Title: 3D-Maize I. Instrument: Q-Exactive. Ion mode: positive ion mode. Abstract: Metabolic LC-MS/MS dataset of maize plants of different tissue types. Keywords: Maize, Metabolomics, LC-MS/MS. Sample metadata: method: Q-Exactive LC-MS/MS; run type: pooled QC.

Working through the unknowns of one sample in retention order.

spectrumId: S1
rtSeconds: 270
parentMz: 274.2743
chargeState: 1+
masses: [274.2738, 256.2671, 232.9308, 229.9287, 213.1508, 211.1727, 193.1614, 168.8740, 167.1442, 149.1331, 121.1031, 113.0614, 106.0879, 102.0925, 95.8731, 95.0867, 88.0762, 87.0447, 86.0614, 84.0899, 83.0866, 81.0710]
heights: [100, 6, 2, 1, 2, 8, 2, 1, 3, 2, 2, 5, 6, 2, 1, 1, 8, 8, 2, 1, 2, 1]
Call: Best ion formula, uncertain: C16H36NO2+.

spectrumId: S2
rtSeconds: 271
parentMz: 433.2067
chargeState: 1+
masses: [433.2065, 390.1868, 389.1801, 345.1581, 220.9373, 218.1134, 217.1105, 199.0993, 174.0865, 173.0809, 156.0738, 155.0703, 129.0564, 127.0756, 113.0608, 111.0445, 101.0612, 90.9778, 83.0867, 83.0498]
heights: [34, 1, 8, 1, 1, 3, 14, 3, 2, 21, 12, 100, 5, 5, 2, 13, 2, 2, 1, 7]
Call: Tentatively 1,4,7,14,17,20-hexaoxacyclohexacosane-8,13,21,26-tetrone, O=C1CCCCC(=O)OCCOCCOC(=O)CCCCC(=O)OCCOCCO1 (C20H32O10, [M+H]+). Class: Carboxylic acids and derivatives.
Candidates for C20H32O10 [M+H]+, with the chance of each: 1,4,7,14,17,20-hexaoxacyclohexacosane-8,13,21,26-tetrone, O=C1CCCCC(=O)OCCOCCOC(=O)CCCCC(=O)OCCOCCO1 (67%); not listed (33%)
Peak assignments: 83.0498 C5H7O+; 111.0445 C6H7O2+; 127.0756 C7H11O2+; 155.0703 C8H11O3+; 173.0809 C8H13O4+; 433.2065 C20H33O10+ precursor

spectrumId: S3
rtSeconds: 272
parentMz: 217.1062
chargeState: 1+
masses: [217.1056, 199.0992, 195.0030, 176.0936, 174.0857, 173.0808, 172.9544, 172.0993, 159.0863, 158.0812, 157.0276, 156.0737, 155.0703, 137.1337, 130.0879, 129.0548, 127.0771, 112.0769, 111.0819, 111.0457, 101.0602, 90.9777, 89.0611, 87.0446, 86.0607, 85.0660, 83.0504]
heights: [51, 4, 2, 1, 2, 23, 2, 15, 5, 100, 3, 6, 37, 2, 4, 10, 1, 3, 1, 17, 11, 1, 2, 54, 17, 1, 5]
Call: Tentatively Azimexon, CC(C)(N1CC1C#N)N1CC1C(N)=O (C9H14N4O, [M+Na]+). The call may need more than this one scan.
Candidates for C9H14N4O [M+Na]+, with the chance of each: Azimexon, CC(C)(N1CC1C#N)N1CC1C(N)=O (54%); not listed (46%)
Peak assignments: 86.0607 C4H8NO+ (C5H6N3Na lost); 129.0548 C7H8NNa+•; 158.0812 C8H11N2Na+•; 173.0808 C7H10N4Na+ (C2H4O lost); 217.1056 C9H14N4NaO+ precursor

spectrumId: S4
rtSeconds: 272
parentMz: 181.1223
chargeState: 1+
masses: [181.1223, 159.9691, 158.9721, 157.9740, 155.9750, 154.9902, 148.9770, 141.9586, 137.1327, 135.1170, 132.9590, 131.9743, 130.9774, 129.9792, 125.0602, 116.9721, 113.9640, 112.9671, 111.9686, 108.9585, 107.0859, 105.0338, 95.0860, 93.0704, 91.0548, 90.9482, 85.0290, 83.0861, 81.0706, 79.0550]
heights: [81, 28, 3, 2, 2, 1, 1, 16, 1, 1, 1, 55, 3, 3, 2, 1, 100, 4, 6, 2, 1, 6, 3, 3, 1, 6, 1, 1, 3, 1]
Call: Ion formula C11H17O2+; adduct and structure open. A better scan would help confirm this. Some main peaks are unassigned, so the spectrum may be mixed.

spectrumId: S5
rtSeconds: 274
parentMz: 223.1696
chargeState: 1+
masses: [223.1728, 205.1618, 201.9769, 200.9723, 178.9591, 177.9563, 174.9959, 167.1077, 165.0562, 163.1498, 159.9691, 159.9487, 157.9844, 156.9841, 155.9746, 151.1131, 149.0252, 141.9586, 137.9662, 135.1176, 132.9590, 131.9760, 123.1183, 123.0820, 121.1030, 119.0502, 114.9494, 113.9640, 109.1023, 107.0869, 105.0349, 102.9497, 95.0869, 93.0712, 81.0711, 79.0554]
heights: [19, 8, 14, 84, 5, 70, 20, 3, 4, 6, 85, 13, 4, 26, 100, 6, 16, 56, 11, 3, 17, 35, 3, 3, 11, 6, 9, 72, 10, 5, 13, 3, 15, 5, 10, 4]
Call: Best ion formula, uncertain: C14H23O2+. Some main peaks are unassigned, so the spectrum may be mixed.

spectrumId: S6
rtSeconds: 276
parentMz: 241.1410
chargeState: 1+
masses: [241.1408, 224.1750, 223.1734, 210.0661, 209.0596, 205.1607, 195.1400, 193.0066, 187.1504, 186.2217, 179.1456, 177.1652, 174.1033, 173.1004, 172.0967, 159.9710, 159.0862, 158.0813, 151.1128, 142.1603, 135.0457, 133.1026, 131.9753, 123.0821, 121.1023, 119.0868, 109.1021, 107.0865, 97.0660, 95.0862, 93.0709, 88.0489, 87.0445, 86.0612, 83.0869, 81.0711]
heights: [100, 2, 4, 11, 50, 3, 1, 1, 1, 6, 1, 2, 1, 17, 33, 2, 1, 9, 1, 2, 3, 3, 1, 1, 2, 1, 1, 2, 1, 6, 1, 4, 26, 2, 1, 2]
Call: Small ions: 87.0445 C4H7O2+.

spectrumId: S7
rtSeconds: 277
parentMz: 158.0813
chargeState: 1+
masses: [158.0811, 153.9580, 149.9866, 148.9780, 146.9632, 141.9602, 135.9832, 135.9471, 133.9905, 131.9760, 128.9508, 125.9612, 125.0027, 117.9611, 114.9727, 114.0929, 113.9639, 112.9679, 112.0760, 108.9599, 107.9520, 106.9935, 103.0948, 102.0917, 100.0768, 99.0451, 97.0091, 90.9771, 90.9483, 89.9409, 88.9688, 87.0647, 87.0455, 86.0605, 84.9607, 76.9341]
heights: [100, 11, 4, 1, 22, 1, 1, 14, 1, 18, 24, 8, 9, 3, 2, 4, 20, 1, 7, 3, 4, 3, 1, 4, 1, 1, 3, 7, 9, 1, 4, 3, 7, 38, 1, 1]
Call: Reads as inorganic or metal-containing ion. A better scan would help confirm this.

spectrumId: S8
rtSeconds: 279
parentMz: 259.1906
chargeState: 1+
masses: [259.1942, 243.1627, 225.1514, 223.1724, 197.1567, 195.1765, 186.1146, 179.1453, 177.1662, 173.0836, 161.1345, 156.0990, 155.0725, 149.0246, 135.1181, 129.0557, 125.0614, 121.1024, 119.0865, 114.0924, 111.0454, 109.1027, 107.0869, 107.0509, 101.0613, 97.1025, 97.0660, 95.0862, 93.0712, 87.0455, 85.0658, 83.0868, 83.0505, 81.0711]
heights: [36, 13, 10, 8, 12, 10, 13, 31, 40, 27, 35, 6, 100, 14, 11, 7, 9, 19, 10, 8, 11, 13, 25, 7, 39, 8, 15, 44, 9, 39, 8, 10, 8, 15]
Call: Best ion formula, uncertain: C14H27O4+. Possibly formed in the source. Some main peaks are unassigned, so the spectrum may be mixed.

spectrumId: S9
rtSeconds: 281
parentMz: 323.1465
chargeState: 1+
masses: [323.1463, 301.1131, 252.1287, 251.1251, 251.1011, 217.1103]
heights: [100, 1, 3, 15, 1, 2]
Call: Best ion formula, uncertain: C15H24NaO6+.
Candidates for C15H24O6 [M+Na]+, with the chance of each: 2-[2-(2-prop-2-enoyloxypropoxy)propoxy]propyl prop-2-enoate, C=CC(=O)OCC(C)OCC(C)OCC(C)OC(=O)C=C (14%); not listed (86%)
Peak assignments: 251.1251 C12H20NaO4+ (C3H4O2 lost); 323.1463 C15H24NaO6+ precursor

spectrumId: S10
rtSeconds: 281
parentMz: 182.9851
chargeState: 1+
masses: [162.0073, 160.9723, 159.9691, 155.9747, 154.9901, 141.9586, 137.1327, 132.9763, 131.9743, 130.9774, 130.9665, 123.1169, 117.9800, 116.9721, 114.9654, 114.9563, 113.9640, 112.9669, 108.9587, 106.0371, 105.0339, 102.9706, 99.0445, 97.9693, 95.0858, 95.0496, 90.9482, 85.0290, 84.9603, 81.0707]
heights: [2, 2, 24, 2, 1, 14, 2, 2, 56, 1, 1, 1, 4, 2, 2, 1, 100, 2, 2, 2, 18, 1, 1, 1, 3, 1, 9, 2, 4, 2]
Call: Reads as inorganic or metal-containing ion.

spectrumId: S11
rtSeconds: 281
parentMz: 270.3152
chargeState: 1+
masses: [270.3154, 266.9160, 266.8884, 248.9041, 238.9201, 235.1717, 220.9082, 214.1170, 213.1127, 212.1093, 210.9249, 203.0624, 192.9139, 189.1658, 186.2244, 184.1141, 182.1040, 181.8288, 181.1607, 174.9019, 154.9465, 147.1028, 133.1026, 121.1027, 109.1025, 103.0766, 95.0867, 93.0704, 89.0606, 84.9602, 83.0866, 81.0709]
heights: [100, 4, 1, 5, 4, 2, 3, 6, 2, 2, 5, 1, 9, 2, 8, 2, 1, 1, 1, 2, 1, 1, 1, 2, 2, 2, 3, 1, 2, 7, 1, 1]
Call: Best ion formula, uncertain: C18H40N+. A better scan would help confirm this.

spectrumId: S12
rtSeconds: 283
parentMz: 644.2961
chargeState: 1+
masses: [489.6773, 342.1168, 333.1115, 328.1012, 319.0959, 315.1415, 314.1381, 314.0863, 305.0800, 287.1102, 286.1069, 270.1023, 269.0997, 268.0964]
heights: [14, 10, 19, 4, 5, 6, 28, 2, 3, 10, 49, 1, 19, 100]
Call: Ion formula C36H42N3O8+; adduct and structure open. Another ion of the same compound would help confirm this.

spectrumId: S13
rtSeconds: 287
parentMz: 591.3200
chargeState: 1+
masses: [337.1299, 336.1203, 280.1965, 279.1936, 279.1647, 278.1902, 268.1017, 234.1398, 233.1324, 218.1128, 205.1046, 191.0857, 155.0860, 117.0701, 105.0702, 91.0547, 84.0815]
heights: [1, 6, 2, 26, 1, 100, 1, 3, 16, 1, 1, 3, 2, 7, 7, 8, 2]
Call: Best ion formula, uncertain: C38H43N2O4+.
Peak assignments: 91.0547 C7H7+; 105.0702 C8H9+; 117.0701 C9H9+; 233.1324 C18H17+; 278.1902 C20H24N+

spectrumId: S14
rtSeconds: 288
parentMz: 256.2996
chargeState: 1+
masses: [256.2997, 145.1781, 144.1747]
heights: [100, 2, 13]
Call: Ion formula C17H38N+; adduct and structure open. Class: Organonitrogen compounds.
Peak assignments: 144.1747 C9H22N+ (C8H16 lost); 256.2997 C17H38N+ precursor

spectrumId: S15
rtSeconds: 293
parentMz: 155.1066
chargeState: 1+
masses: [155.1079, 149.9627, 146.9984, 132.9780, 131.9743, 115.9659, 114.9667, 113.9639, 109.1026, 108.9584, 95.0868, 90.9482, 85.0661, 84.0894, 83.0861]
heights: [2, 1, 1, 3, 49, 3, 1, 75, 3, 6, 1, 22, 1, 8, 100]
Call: Ion formula C9H15O2+; adduct and structure open. Possibly formed in the source. Some main peaks are unassigned, so the spectrum may be mixed.

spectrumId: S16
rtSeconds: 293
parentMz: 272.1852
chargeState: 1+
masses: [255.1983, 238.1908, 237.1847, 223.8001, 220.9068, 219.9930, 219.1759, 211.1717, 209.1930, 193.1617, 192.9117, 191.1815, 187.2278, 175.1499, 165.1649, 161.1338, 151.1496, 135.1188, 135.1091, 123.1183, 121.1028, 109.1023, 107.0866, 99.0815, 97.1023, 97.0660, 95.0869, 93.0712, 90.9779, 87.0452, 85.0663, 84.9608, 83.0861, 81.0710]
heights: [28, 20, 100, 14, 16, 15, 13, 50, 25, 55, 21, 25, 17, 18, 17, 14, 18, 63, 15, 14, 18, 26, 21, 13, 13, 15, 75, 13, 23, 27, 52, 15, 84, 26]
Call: Best ion formula, uncertain: C14H26NO4+. A better scan would help confirm this.
